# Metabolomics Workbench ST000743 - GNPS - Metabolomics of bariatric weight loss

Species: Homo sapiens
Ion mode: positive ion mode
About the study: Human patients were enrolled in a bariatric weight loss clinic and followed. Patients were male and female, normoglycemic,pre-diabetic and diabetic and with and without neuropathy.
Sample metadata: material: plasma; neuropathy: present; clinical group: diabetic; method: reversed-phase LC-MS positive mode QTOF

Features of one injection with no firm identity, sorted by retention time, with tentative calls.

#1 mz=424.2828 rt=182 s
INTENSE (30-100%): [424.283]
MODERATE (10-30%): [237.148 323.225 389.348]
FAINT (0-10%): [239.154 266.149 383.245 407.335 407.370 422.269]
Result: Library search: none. No confident formula.

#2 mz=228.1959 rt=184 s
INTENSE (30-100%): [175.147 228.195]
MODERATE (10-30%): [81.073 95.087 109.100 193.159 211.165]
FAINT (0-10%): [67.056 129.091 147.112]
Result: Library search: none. No confident formula. Losses from the precursor: H2O + NH3 to 193.159. Low-mass fragments fit 129.091 C7H13O2+, 109.100 C8H13+.

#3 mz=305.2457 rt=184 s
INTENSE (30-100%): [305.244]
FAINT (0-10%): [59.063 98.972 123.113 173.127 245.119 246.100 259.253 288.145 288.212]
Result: Ion formula C18H34NaO2+; adduct and structure open. Another ion of the same compound would help confirm this.

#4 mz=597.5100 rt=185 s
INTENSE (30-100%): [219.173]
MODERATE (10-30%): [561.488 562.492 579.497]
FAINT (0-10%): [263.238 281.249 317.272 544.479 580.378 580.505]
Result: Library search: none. No confident formula. Losses from the precursor: H2O to 579.497, 2 H2O to 561.488.

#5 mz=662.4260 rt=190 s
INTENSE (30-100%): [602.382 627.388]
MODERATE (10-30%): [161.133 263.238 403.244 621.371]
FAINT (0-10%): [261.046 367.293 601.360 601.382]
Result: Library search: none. No confident formula. Losses from the precursor: H2O + NH3 to 627.388. Low-mass fragments fit 161.133 C12H17+.

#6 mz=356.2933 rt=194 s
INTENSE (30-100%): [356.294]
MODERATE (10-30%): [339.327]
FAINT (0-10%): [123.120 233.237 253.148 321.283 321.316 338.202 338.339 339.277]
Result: Best ion formula, uncertain: C22H39NNaO+. Another ion of the same compound would help confirm this.

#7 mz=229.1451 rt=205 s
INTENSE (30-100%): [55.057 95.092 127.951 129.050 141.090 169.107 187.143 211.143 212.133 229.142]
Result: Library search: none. No confident formula.

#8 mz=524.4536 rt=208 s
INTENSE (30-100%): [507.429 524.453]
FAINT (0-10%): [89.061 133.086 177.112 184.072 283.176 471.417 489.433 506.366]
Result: Best ion formula, uncertain: C28H62NO7+. This scan alone may not settle the call.

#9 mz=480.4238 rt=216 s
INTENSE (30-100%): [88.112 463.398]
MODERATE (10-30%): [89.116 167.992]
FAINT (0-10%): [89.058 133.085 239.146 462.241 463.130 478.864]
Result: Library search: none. Candidate ion formulas, none certain: C30H58NOS+ (score 0.18, explains 37%). Losses from the precursor: NH3 to 463.398. Low-mass fragments fit 88.112 C5H14N+.

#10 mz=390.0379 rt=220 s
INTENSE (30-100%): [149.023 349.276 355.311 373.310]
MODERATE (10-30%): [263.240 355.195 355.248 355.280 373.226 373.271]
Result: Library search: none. No confident formula.

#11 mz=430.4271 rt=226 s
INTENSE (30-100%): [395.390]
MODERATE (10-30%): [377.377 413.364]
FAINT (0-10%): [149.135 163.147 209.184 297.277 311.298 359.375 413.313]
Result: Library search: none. Candidate ion formulas, none certain: C26H56NO3+ (score 0.15, explains 30%). Losses from the precursor: H2O + NH3 to 395.390.

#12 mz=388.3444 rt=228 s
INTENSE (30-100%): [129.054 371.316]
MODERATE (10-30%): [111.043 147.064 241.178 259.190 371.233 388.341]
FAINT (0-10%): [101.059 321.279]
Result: Likely Di(2-ethylhexyl) adipate, CCCCC(CC)COC(=O)CCCCC(=O)OCC(CC)CCCC (C22H42O4, [M+NH4]+). Likely class: Fatty Acyls.
Peak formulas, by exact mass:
101.059: C5H9O2+
111.043: C6H7O2+
129.054: C6H9O3+
147.064: C6H11O4+
259.190: C14H27O4+
371.316: C22H43O4+
388.341: precursor
Chance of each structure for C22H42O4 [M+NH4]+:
Di(2-ethylhexyl) adipate, CCCCC(CC)COC(=O)CCCCC(=O)OCC(CC)CCCC: 0.85
Dioctyl adipate, CCCCCCCCOC(=O)CCCCC(=O)OCCCCCCCC: 0.07
something else: 0.08

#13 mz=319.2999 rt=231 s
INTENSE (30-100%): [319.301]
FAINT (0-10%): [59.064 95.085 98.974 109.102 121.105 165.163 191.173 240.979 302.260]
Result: Best ion formula, uncertain: C22H39O+. Another ion of the same compound would help confirm this.

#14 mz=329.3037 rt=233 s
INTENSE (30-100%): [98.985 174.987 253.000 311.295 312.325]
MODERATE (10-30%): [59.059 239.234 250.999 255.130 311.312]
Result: Likely formula C20H40O3 ([M+H]+, ion C20H41O3+). Some main peaks are unassigned, so the spectrum may be mixed.

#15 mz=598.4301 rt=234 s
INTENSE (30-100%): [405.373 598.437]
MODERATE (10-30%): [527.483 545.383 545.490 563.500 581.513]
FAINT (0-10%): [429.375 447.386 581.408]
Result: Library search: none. Candidate ion formulas, none certain: C33H60NO8+ (score 0.55, explains 49%). If right, neutral C33H56O8, [M+NH4]+. If C33H60NO8+: peaks explained: 581.408 C33H57O8+, 545.383 C33H53O6+, 429.375 C29H49O2+, 405.373 C27H49O2+.
